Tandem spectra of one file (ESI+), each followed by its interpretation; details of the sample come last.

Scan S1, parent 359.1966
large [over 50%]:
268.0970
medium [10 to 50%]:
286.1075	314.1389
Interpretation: Best ion formula, uncertain: C20H27N2O4+. Some main peaks are unassigned, so the spectrum may be mixed. Eluted at 4.8 min.

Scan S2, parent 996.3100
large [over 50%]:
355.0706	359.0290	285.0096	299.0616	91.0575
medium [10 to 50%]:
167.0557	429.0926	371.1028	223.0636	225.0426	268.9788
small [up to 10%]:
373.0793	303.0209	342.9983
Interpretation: Reads as siloxane background ion. Eluted at 7.2 min.

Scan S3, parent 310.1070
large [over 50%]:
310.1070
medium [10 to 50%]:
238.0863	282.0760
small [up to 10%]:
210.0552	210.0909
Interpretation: Best ion formula, uncertain: C18H16NO4+. Eluted at 2.1 min.
Peaks:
210.0552: C13H8NO2+ (C5H8O2 lost)
238.0863: C15H12NO2+ (C3H4O2 lost)
282.0760: C16H12NO4+ (C2H4 lost)
310.1070: precursor

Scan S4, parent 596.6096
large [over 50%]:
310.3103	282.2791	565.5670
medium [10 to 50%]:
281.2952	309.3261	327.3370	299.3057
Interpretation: Best ion formula, uncertain: C37H78N3O2+. Eluted at 5.7 min.
Structure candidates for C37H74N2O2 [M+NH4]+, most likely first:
N-[2-(heptadecanoylamino)ethyl]octadecanamide, CCCCCCCCCCCCCCCCCC(=O)NCCNC(=O)CCCCCCCCCCCCCCCC (50%)
not listed (50%)
Peaks:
281.2952: C18H37N2+
282.2791: C18H36NO+
299.3057: C18H39N2O+
309.3261: C20H41N2+
310.3103: C20H40NO+
327.3370: C20H43N2O+
565.5670: C36H73N2O2+ (CH5N lost)

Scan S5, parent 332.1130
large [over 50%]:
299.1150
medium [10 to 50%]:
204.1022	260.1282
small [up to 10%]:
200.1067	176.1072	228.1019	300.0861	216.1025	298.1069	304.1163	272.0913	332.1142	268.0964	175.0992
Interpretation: C17H18NO6+; most likely C17H17NO6 as [M+H]+. No structure assigned. Eluted at 4.3 min.

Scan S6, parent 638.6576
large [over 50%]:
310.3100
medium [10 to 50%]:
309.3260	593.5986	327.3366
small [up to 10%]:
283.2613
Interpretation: Losses from the precursor: C2H7N to 593.5986. Ranked ion formulas (unconfirmed): C40H84N3O2+ (100% of fragment height). Eluted at 6.1 min.

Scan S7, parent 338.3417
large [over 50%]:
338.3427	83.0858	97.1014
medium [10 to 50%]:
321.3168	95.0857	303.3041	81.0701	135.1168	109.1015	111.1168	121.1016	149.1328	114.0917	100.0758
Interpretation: C22H44NO+; most likely C22H43NO as [M+H]+. No structure assigned. Likely class: Fatty Acyls. Eluted at 6.2 min.
Peaks:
81.0701: C6H9+
83.0858: C6H11+
95.0857: C7H11+
97.1014: C7H13+
100.0758: C5H10NO+
109.1015: C8H13+
111.1168: C8H15+
114.0917: C6H12NO+
121.1016: C9H13+
135.1168: C10H15+
149.1328: C11H17+ (C11H27NO lost)
303.3041: C22H39+ (H2O + NH3 lost)
321.3168: C22H41O+ (NH3 lost)
338.3427: precursor

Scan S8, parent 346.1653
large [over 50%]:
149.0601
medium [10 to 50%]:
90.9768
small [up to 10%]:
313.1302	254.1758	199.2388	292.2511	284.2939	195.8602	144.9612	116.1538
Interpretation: Ranked ion formulas (unconfirmed): C19H24NO5+ (46% of fragment height). Eluted at 5.0 min.

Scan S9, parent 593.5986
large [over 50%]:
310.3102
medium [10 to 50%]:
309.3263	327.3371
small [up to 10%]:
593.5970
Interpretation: Likely CCCCCCCCCCCCCCCCCC(=O)NCCNC(=O)CCCCCCCCCCCCCCCCC or a close isomer (C38H76N2O2, [M+H]+). Eluted at 5.7 min.
Structure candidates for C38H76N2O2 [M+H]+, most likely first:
CCCCCCCCCCCCCCCCCC(=O)NCCNC(=O)CCCCCCCCCCCCCCCCC (75%)
not listed (25%)
Peaks:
309.3263: C20H41N2+
310.3102: C20H40NO+
327.3371: C20H43N2O+
593.5970: precursor

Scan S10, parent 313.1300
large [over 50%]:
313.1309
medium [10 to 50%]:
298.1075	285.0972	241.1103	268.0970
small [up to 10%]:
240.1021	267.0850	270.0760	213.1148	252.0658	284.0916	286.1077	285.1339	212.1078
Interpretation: Ranked ion formulas (unconfirmed): C16H17N4O3+ (94% of fragment height). The first would be C16H16N4O3 as [M+H]+. Under C16H17N4O3+: main product ions: 285.1339 C15H17N4O2+, 285.0972 C14H13N4O3+, 252.0658 C15H10NO3+, 240.1021 C15H14NO2+, 212.1078 C14H14NO+. Eluted at 4.8 min.

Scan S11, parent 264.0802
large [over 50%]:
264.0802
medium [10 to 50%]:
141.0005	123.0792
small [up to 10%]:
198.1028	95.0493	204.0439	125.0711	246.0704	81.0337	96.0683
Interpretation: [M+H]+ of C12H13N3O2S, probably N-(4,6-dimethylpyrimidin-2-yl)benzenesulfonamide, Cc1cc(C)nc(NS(=O)(=O)c2ccccc2)n1. Likely class: Benzene and substituted derivatives. Eluted at 2.8 min.
Structure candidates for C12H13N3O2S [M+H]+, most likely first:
N-(4,6-dimethylpyrimidin-2-yl)benzenesulfonamide, Cc1cc(C)nc(NS(=O)(=O)c2ccccc2)n1 (75%)
not listed (25%)
Peaks:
95.0493: C6H7O+ (C6H7N3OS lost)
123.0792: C6H9N3+•
125.0711: C6H9N2O+ (C6H5NOS lost)
141.0005: C6H5O2S+ from *S(=O)(=O)c1ccccc1
198.1028: C12H12N3+ (H2O2S lost)
246.0704: C12H12N3OS+ (H2O lost)
264.0802: precursor

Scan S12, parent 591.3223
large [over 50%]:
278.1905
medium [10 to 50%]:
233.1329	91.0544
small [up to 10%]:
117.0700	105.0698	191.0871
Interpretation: Best ion formula, uncertain: C38H43N2O4+. Eluted at 4.8 min.
Peaks:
91.0544: C7H7+
105.0698: C8H9+
117.0700: C9H9+
233.1329: C18H17+
278.1905: C20H24N+

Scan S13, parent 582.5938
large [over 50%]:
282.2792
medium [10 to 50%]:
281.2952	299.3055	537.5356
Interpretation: Tentatively N-[2-(hexadecanoylamino)ethyl]octadecanamide, CCCCCCCCCCCCCCCCCC(=O)NCCNC(=O)CCCCCCCCCCCCCCC or a related isomer (C36H72N2O2, [M+NH4]+). Eluted at 5.7 min.
Structure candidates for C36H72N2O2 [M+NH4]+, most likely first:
N-[2-(hexadecanoylamino)ethyl]octadecanamide, CCCCCCCCCCCCCCCCCC(=O)NCCNC(=O)CCCCCCCCCCCCCCC (65%)
not listed (35%)
Peaks:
281.2952: C18H37N2+
282.2792: C18H36NO+
299.3055: C18H39N2O+
537.5356: C34H69N2O2+ (C2H7N lost)

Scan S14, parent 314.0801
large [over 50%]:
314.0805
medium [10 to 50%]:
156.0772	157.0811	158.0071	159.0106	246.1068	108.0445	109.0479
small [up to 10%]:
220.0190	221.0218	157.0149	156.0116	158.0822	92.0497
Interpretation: Fragments with one fitting formula: 108.0445 C6H6NO+, 92.0497 C6H6N+. Eluted at 3.1 min.

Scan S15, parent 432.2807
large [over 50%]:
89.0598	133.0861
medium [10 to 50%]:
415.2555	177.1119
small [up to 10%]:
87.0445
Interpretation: [M+NH4]+ of C18H38O10, probably Nonaethylene glycol, OCCOCCOCCOCCOCCOCCOCCOCCOCCO. Likely class: Organooxygen compounds. Eluted at 2.1 min.
Structure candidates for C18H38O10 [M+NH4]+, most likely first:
Nonaethylene glycol, OCCOCCOCCOCCOCCOCCOCCOCCOCCO (88%)
not listed (12%)
Peaks:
89.0598: C4H9O2+ from *CCOCCO
133.0861: C6H13O3+ from *CCOCCOCCO
177.1119: C8H17O4+ from *CCOCCOCCOCCO
415.2555: C18H39O10+ (NH3 lost)

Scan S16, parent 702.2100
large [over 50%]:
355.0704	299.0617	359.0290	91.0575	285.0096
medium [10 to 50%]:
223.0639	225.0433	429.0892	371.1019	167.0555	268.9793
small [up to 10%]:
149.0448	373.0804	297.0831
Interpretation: Reads as siloxane background ion. Eluted at 6.0 min.

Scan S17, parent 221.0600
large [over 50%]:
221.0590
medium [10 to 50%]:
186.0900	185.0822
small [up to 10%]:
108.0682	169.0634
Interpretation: Best ion formula, uncertain: C10H10ClN4+. A better scan would help confirm this. Eluted at 2.4 min.
Structure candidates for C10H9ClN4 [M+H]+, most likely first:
4-N-(6-chloropyridazin-3-yl)benzene-1,4-diamine, Nc1ccc(Nc2ccc(Cl)nn2)cc1 (18%)
4-N-(5-chloropyrimidin-2-yl)benzene-1,4-diamine, Nc1ccc(Nc2ncc(Cl)cn2)cc1 (3%)
not listed (79%)
Peaks:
185.0822: C10H9N4+ (HCl lost)
186.0900: C10H10N4+•
221.0590: precursor

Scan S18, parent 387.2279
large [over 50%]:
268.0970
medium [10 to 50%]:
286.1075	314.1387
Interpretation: Best ion formula, uncertain: C22H31N2O4+. Some main peaks are unassigned, so the spectrum may be mixed. Eluted at 4.7 min.

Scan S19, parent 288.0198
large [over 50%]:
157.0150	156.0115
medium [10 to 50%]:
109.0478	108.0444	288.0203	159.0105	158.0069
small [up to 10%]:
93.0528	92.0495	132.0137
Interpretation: [M+H]+ of C10H10ClN3O3S, probably Cc1onc(NS(=O)(=O)c2ccc(N)cc2)c1Cl. Eluted at 2.4 min.
Structure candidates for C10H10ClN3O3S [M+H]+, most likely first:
Cc1onc(NS(=O)(=O)c2ccc(N)cc2)c1Cl (73%)
not listed (27%)
Peaks:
92.0495: C6H6N+ from *c1ccc(N)cc1
108.0444: C6H6NO+ (C4H5ClN2O2S lost)
156.0115: C6H6NO2S+ from *S(=O)(=O)c1ccc(N)cc1
159.0105: C6H7O3S+ (C4H4ClN3 lost)
288.0203: precursor

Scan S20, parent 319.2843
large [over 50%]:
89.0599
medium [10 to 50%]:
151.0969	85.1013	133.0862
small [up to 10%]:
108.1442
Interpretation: Likely Triethylene Glycol Monododecyl Ether, CCCCCCCCCCCCOCCOCCOCCO or a close isomer (C18H38O4, [M+H]+). Likely class: Organooxygen compounds. Eluted at 5.5 min.
Structure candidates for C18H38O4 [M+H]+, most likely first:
Triethylene Glycol Monododecyl Ether, CCCCCCCCCCCCOCCOCCOCCO (80%)
not listed (20%)
Peaks:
85.1013: C6H13+
151.0969: C6H15O4+ (C12H24 lost)

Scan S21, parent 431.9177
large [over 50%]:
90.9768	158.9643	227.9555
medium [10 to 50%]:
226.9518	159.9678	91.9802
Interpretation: Reads as inorganic or metal-containing ion. Eluted at 7.7 min.

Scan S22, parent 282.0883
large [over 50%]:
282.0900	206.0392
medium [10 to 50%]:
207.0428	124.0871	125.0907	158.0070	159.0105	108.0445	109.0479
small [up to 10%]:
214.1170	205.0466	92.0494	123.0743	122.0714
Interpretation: Fragments with one fitting formula: 124.0871 C6H10N3+, 108.0445 C6H6NO+, 92.0494 C6H6N+. Eluted at 2.0 min.

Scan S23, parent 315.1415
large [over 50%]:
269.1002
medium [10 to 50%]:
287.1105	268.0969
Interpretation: Losses from the precursor: C2H4 to 287.1105, C2H6O to 269.1002. Ranked ion formulas (unconfirmed): C19H23O2S+ (69% of fragment height); C13H24NaO7+ (75% of fragment height). Eluted at 4.6 min.

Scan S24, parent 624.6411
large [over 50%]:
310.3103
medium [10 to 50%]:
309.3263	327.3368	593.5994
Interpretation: Losses from the precursor: CH5N to 593.5994. Ranked ion formulas (unconfirmed): C39H82N3O2+ (100% of fragment height). Eluted at 6.1 min.

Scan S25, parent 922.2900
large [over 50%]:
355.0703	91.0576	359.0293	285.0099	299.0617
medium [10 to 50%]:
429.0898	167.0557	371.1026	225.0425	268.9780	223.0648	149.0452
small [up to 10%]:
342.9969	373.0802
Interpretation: Reads as siloxane background ion. Eluted at 5.9 min.

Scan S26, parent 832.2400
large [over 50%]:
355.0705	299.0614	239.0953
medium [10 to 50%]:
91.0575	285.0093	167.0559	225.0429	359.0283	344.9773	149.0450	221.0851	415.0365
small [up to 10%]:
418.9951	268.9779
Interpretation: Reads as siloxane background ion. Eluted at 5.7 min.

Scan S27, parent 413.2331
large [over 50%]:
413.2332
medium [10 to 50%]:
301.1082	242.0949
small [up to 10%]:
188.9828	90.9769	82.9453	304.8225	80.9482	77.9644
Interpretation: C20H38NaO5S+; most likely C20H38O5S as [M+Na]+. No structure assigned. Eluted at 5.6 min.
Structure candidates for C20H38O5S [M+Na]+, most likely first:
CCCCC(CC)COC(=O)CS(=O)CC(=O)OCC(CC)CCCC (in silico) (11%)
not listed (89%)
Peaks:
188.9828: C4H6NaO5S+
301.1082: C12H22NaO5S+ (C8H16 lost)
413.2332: precursor

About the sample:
Mass spectrometer: Q Exactive
Sample metadata: run type: pooled QC
Project: Fungal Siderophores
